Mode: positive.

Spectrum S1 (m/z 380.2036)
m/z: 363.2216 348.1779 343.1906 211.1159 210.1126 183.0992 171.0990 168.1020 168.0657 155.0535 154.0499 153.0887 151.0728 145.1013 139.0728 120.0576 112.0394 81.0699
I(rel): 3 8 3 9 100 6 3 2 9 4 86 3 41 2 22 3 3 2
By mass alone: 168.0657 C8H10NO3+, 154.0499 C7H8NO3+. Retention time: 3.8 min.

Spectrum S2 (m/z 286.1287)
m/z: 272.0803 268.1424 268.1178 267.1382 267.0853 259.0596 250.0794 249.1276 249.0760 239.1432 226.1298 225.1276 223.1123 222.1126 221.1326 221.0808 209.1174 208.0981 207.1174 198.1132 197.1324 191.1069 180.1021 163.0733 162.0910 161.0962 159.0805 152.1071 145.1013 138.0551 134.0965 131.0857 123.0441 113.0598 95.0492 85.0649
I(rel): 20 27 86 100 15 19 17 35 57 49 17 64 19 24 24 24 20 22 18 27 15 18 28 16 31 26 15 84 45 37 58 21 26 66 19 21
Best ion formula, uncertain: C13H20NO6+. (p = 0.59). Retention time: 3.8 min.
Fragment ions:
- 85.0649 C5H9O+
- 95.0492 C6H7O+ loss of C7H13NO5
- 113.0598 C6H9O2+ loss of C7H11NO4
- 123.0441 C7H7O2+ loss of C6H13NO4
- 131.0857 C10H11+ loss of C3H9NO6
- 134.0965 C9H12N+ loss of C4H8O6
- 138.0551 C7H8NO2+ loss of C6H12O4
- 145.1013 C11H13+ loss of C2H7NO6
- 152.1071 C9H14NO+ loss of C4H6O5
- 159.0805 C11H11O+ loss of C2H9NO5
- 161.0962 C11H13O+ loss of C2H7NO5
- 162.0910 C10H12NO+ loss of C3H8O5
- 180.1021 C10H14NO2+ loss of C3H6O4
- 191.1069 C12H15O2+ loss of CH5NO4
- 198.1132 C10H16NO3+ loss of C3H4O3
- 209.1174 C12H17O3+ loss of CH3NO3
- 221.0808 C12H13O4+ loss of CH7NO2
- 222.1126 C12H16NO3+ loss of CH2O2 + H2O
- 268.1178 C13H18NO5+ loss of H2O

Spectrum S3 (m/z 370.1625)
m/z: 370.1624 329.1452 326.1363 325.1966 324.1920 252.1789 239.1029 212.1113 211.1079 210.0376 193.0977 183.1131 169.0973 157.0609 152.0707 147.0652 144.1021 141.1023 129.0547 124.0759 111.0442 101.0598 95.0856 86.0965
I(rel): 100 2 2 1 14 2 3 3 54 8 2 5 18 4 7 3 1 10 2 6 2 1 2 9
Best ion formula, uncertain: C19H25NNaO5+. This scan alone may not settle the call. Retention time: 3.8 min.

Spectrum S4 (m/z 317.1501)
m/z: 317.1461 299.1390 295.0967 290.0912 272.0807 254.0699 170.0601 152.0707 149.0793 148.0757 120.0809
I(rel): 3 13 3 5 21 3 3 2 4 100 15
Best ion formula, uncertain: C17H21N2O4+. (p = 0.81). Retention time: 3.9 min.
Fragment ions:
- 120.0809 C8H10N+ loss of C9H11NO4
- 148.0757 C9H10NO+ loss of C8H11NO3
- 299.1390 C17H19N2O3+ loss of H2O
- 317.1461 C17H21N2O4+ precursor

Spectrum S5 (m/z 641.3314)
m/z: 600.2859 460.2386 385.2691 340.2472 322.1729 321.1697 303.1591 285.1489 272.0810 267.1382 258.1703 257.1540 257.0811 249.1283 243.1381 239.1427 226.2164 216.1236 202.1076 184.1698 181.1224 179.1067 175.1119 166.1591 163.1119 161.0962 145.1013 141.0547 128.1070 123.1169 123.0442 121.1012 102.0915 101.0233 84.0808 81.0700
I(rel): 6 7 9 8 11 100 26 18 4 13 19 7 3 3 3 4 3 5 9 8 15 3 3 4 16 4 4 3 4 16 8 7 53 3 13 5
Possibly a dimer of the ion at 321.1697. By mass alone: 163.1119 C11H15O+, 123.1169 C9H15+, 123.0442 C7H7O2+, 121.1012 C9H13+, 102.0915 C5H12NO+, 84.0808 C5H10N+. Retention time: 3.9 min.

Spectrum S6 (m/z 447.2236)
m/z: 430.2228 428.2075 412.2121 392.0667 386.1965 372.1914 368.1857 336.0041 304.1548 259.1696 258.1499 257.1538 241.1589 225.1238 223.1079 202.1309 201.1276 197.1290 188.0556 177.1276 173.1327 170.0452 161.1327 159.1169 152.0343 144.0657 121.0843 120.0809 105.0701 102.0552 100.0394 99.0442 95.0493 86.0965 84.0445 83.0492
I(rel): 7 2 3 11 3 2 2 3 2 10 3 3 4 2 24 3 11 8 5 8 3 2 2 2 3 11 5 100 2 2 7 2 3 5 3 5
Ion formula C22H31N4O6+; adduct and structure open. Likely class: Polypeptides. This scan alone may not settle the call. (p = 0.93). Retention time: 3.9 min.
Fragment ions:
- 83.0492 C5H7O+
- 86.0965 C5H12N+
- 100.0394 C4H6NO2+
- 120.0809 C8H10N+
- 144.0657 C6H10NO3+
- 177.1276 C12H17O+
- 188.0556 C7H10NO5+
- 197.1290 C10H17N2O2+
- 201.1276 C14H17O+
- 223.1079 C11H15N2O3+
- 241.1589 C17H21O+
- 259.1696 C17H23O2+ loss of C5H8N4O4

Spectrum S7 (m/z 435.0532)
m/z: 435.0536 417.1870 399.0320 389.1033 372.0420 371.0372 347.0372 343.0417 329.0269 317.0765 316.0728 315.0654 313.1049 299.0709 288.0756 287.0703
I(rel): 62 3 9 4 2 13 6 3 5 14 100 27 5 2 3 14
Best ion formula, uncertain: C23H15O7S+. Another ion of the same compound would help confirm this. (p = 0.76). Retention time: 3.9 min.
Fragment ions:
- 287.0703 C19H11O3+ loss of C4H4O4S
- 315.0654 C20H11O4+ loss of C3H4O3S
- 316.0728 C20H12O4+•
- 347.0372 C20H11O4S+ loss of C3H4O3
- 435.0536 C23H15O7S+ precursor

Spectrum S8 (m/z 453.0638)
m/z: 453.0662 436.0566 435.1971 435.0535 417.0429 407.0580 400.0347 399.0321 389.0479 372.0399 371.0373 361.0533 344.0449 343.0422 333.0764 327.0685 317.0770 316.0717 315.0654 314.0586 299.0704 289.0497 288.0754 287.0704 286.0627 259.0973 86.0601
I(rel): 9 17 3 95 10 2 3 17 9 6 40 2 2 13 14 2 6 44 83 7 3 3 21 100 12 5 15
Ion C23H17O8S+, likely [M+H]+ of C23H16O8S; structure open. (p = 0.78). Retention time: 3.9 min.
Fragment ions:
- 286.0627 C19H10O3+•
- 287.0704 C19H11O3+ loss of C4H6O5S
- 315.0654 C20H11O4+ loss of C3H6O4S
- 333.0764 C20H13O5+ loss of C3H4O3S
- 343.0422 C21H11O3S+ loss of C2H6O5
- 389.0479 C22H13O5S+ loss of CH2O2 + H2O
- 417.0429 C23H13O6S+ loss of 2 H2O
- 435.0535 C23H15O7S+ loss of H2O
- 453.0662 C23H17O8S+ precursor

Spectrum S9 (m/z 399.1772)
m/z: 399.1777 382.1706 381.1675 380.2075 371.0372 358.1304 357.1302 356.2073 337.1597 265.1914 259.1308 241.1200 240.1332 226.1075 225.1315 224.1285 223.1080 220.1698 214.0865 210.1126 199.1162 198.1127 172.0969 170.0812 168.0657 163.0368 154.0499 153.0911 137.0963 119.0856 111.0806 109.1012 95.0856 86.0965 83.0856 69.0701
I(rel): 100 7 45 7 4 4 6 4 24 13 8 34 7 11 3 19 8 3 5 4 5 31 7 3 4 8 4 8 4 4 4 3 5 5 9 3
Losses from the precursor: H2O to 381.1675, C3H6 to 357.1302. By mass alone: 172.0969 C8H14NO3+, 170.0812 C8H12NO3+, 168.0657 C8H10NO3+, 154.0499 C7H8NO3+, 137.0963 C9H13O+, 119.0856 C9H11+, 111.0806 C7H11O+, 109.1012 C8H13+, 95.0856 C7H11+, 86.0965 C5H12N+, 83.0856 C6H11+, 69.0701 C5H9+. Retention time: 3.9 min.

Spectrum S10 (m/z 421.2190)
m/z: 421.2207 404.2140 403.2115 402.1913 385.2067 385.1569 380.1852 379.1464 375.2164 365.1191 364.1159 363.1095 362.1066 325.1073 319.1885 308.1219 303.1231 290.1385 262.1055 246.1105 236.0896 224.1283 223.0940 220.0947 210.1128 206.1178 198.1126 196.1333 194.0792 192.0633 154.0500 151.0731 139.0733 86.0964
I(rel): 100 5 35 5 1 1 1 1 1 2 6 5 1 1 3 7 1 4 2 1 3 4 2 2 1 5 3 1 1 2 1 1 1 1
Best ion formula, uncertain: C21H34NaO7+. This scan alone may not settle the call. Retention time: 3.9 min.

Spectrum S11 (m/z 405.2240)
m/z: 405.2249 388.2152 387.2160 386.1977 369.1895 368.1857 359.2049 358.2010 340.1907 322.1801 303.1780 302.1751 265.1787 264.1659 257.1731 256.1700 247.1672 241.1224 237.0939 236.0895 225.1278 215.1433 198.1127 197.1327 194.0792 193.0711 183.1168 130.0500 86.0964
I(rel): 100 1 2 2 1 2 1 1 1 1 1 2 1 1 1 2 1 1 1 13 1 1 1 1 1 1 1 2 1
Best ion formula, uncertain: C21H34NaO6+. This scan alone may not settle the call. Retention time: 3.9 min.

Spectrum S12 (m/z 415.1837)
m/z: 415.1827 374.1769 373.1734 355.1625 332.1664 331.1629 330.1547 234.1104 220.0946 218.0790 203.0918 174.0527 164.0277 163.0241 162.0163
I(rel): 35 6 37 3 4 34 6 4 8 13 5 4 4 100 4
Best ion formula, uncertain: C20H28N2NaO6+. Another ion of the same compound would help confirm this. (p = 0.71). Retention time: 3.9 min.
Fragment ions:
- 163.0241 C5H7O6+
- 203.0918 C9H15O5+
- 218.0790 C10H13NNaO3+ loss of C10H15NO3
- 220.0946 C10H15NNaO3+ loss of C10H13NO3
- 331.1629 C16H24N2NaO4+ loss of C4H4O2
- 373.1734 C18H26N2NaO5+ loss of C2H2O
- 415.1827 C20H28N2NaO6+ precursor

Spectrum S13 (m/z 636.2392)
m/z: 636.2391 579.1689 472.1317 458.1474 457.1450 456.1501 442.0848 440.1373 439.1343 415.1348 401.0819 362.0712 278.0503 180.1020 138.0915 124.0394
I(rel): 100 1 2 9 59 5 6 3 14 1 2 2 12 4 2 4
By mass alone: 124.0394 C6H6NO2+. Formula candidates: C29H38N3O13+ (score 0.12, explains 100%). Retention time: 3.9 min.

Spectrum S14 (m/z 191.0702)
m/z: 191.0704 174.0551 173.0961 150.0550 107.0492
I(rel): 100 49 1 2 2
Best ion formula, uncertain: C11H11O3+. This scan alone may not settle the call. Retention time: 3.9 min.

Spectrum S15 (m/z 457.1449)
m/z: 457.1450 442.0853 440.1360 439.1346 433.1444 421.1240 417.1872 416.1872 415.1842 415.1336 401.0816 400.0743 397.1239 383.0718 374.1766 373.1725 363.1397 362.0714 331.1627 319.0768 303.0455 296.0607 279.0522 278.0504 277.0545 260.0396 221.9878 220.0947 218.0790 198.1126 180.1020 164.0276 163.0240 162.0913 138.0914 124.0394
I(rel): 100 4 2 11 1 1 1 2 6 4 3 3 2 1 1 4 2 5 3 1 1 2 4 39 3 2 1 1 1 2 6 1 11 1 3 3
Losses from the precursor: H2O to 439.1346. Formula candidates: C19H25N2O11+ (score 0.89, explains 79%). Top candidate: [M+H]+ of C19H24N2O11. Under C19H25N2O11+: fragments: 439.1346 C19H23N2O10+, 415.1336 C17H23N2O10+, 401.0816 C15H17N2O11+, 397.1239 C17H21N2O9+, 362.0714 C13H16NO11+, 296.0607 C9H14NO10+, 278.0504 C9H12NO9+, 277.0545 C10H13O9+, 260.0396 C9H10NO8+, 198.1126 C10H16NO3+, 180.1020 C10H14NO2+, 163.0240 C5H7O6+, 138.0914 C8H12NO+, 124.0394 C6H6NO2+. Retention time: 3.9 min.

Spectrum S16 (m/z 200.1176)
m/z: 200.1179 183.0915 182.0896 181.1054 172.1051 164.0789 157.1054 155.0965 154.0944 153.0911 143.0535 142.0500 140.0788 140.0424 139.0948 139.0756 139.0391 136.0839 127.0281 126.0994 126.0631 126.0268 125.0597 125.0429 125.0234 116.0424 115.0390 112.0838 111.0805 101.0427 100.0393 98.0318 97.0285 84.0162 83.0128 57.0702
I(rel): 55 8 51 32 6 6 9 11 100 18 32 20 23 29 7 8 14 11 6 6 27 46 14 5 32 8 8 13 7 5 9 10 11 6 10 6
By mass alone: 153.0911 C9H13O2+, 142.0500 C6H8NO3+, 139.0756 C8H11O2+, 57.0702 C4H9+. Retention time: 4.0 min.

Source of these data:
Organism: Alternaria
Instrument: Q Exactive
This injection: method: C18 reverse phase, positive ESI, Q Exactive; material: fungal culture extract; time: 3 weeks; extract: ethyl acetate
Study: Chemical and Genetic Fungal Diversity
Repository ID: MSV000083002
